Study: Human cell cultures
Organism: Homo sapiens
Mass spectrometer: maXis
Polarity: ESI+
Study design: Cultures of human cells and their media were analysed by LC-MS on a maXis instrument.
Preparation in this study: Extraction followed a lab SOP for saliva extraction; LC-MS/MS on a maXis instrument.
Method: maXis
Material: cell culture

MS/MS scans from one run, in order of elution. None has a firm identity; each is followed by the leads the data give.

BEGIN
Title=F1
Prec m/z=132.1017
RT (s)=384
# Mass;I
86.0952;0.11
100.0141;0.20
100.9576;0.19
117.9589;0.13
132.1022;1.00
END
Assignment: The ion is C6H14NO2+. A better scan would help confirm this.

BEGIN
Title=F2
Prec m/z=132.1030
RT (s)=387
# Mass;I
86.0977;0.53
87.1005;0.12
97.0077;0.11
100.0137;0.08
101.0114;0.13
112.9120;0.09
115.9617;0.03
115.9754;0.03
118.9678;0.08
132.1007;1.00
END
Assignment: Tentative formulas, best first: C6H14NO2+ 0.09. Mass differences fit CH2O2 to 86.0977.

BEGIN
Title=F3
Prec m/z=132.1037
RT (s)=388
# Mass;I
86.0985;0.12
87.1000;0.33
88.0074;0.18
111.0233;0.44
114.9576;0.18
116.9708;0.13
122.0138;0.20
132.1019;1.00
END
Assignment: Tentative composition C6H14NO2+. Some main peaks are unassigned, so the spectrum may be mixed.

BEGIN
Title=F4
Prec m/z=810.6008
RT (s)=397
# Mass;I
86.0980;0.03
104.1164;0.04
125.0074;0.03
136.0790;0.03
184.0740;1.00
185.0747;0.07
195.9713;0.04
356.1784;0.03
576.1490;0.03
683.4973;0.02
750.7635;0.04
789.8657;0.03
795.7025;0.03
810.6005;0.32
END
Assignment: Likely the lipid PC 38:4 (C46H84NO8P, [M+H]+).

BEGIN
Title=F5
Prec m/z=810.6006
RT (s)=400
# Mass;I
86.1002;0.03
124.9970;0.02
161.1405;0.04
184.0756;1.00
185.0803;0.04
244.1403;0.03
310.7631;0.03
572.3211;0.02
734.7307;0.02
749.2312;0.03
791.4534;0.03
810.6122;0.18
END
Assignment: Ion C46H85NO8P+, likely [M+H]+ of C46H84NO8P; structure open. Likely class: Glycerophospholipids.

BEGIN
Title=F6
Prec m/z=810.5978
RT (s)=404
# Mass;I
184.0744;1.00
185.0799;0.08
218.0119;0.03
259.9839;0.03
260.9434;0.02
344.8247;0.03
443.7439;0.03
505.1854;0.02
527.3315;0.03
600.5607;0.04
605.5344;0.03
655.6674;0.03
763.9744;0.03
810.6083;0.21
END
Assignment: A weak lead: PC 38:4, C46H84NO8P, [M+H]+.

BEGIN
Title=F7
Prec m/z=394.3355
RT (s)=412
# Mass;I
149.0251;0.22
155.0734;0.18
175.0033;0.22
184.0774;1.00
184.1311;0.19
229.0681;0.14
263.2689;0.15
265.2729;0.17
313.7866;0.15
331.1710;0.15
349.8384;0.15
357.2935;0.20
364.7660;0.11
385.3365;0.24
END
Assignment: Tentative formulas, best first: C24H44NO3+ 0.14.

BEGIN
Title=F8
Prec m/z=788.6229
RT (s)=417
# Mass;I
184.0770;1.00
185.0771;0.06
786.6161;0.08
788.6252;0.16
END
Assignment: Ion C44H87NO8P+, likely [M+H]+ of C44H86NO8P; structure open. Likely class: Glycerophospholipids. A better scan would help confirm this.

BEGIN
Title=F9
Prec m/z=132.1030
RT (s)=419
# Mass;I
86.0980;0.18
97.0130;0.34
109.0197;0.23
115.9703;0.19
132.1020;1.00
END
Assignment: Ion C6H14NO2+, likely [M+H]+ of C6H13NO2; structure open.

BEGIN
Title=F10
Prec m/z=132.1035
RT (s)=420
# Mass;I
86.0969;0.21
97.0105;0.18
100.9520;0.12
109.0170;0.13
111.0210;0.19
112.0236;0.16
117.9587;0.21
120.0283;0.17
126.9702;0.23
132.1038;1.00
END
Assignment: Tentative composition C6H14NO2+. Some main peaks are unassigned, so the spectrum may be mixed.

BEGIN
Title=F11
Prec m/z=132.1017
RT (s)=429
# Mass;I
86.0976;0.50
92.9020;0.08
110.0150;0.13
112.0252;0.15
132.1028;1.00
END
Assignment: Tentative composition C6H14NO2+.
Candidates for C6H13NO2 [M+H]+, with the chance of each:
- Isoleucine, CCC(C)C(N)C(=O)O (26%)
- something else (74%)

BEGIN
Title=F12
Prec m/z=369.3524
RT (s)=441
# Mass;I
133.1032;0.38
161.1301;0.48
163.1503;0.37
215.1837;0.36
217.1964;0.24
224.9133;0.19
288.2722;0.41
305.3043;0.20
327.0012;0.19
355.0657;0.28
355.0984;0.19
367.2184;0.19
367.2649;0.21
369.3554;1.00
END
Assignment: Tentative formulas, best first: C22H45N2O2+ 0.12.

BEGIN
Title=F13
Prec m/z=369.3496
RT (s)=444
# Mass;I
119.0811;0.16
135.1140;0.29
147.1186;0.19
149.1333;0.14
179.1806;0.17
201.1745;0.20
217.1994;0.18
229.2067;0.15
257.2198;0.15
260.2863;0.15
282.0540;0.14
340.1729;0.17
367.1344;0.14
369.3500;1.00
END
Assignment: Tentative formulas, best first: C22H45N2O2+ 0.13.

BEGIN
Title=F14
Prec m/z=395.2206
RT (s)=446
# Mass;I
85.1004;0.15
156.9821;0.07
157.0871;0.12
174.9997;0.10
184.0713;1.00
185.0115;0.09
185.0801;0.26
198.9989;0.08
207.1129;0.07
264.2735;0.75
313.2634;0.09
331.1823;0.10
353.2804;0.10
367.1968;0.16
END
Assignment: Unknown.

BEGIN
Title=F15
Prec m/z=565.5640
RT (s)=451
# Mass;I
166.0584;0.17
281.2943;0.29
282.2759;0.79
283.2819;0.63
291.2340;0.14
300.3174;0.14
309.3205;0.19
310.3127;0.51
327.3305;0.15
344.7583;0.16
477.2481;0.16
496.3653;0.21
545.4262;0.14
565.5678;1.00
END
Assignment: Tentative composition C36H73N2O2+. A better scan would help confirm this. Some main peaks are unassigned, so the spectrum may be mixed.

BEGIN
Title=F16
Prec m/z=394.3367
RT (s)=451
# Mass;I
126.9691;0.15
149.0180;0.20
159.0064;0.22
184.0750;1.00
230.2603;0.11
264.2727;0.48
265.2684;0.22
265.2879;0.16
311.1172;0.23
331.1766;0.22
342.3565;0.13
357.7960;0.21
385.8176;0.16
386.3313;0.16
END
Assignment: Tentative formulas, best first: C24H44NO3+ 0.08.

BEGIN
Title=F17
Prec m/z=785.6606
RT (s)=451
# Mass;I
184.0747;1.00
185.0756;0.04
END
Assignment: Ion C45H90N2O6P+, likely [M+H]+ of C45H89N2O6P; structure open. Likely class: Sphingolipids.

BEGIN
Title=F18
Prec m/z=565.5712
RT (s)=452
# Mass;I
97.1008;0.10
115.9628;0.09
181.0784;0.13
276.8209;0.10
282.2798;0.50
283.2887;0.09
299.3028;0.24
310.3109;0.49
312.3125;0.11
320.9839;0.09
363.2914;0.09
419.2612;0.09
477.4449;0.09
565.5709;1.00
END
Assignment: The ion is C36H73N2O2+. A better scan would help confirm this.

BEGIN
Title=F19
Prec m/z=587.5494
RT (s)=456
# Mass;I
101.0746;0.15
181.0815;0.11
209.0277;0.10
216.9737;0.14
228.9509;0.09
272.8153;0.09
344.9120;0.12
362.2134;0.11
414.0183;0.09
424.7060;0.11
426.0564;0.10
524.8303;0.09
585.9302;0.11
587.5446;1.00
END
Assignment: The ion is C36H72N2NaO2+. This ion alone may not settle the call.

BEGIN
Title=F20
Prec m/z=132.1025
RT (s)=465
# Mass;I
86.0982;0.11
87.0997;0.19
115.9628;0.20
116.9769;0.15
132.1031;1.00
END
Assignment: Ion C6H14NO2+, likely [M+H]+ of C6H13NO2; structure open.

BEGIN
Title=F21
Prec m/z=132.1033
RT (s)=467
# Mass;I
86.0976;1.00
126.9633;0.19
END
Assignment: Ion C6H14NO2+, likely [M+H]+ of C6H13NO2; structure open. Likely class: Carboxylic acids and derivatives.
Candidates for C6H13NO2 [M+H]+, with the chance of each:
- Isoleucine, CCC(C)C(N)C(=O)O (11%)
- Leucine, CC(C)CC(N)C(=O)O (7%)
- something else (82%)

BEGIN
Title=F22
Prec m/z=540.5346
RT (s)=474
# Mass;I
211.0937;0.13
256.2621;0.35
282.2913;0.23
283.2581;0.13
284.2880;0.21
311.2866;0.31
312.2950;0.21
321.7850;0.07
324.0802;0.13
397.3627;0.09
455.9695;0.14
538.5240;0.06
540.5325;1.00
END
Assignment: Tentative formulas, best first: C34H70NO3+ 0.11.

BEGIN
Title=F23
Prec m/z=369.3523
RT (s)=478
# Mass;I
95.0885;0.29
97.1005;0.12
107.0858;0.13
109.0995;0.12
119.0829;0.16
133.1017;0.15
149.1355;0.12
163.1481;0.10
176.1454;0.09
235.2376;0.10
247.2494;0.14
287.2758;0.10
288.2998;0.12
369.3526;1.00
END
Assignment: Tentative composition C27H45+. The call may need more than this one scan.

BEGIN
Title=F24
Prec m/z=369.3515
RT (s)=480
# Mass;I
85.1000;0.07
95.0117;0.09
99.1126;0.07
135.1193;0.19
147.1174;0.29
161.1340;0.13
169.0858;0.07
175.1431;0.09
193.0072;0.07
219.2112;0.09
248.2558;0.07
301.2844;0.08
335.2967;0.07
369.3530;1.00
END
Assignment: Tentative composition C27H45+. The call may need more than this one scan.

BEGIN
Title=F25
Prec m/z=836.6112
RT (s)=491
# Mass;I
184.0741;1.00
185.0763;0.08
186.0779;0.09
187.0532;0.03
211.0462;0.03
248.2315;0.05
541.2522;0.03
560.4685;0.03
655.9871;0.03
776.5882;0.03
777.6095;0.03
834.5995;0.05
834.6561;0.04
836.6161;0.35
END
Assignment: A weak lead: PC 40:6, C48H84NO8P, [M+H]+. The selected precursor is its M+2 isotope peak.

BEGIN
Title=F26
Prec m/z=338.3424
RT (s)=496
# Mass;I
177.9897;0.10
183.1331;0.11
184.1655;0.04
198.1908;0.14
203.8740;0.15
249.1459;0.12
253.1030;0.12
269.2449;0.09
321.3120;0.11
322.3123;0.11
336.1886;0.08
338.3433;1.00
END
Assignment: Tentative composition C22H44NO+. A better scan would help confirm this.

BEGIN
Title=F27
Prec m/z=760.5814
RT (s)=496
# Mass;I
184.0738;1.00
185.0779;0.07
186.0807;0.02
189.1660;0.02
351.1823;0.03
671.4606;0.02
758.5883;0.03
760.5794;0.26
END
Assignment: A weak lead: PC 34:1, C42H82NO8P, [M+H]+. A better scan would help confirm this.

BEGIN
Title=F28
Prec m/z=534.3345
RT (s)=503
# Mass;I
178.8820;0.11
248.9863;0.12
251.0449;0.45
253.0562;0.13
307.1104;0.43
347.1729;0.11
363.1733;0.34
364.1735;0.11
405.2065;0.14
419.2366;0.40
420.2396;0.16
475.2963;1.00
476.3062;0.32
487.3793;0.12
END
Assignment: Tentative composition C30H49NO5P+. A better scan would help confirm this.
Candidates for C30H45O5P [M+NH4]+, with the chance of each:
- CC(=O)OP(=O)(Oc1ccc(C(C)(C)C)cc1C(C)(C)C)Oc1ccc(C(C)(C)C)cc1C(C)(C)C (in silico) (12%)
- something else (88%)

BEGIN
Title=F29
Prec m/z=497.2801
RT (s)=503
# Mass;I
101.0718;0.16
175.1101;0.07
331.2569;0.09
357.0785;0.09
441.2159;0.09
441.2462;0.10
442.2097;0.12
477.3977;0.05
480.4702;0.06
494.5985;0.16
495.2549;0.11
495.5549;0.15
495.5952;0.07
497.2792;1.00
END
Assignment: Tentative composition C28H43NaO4P+. This ion alone may not settle the call.
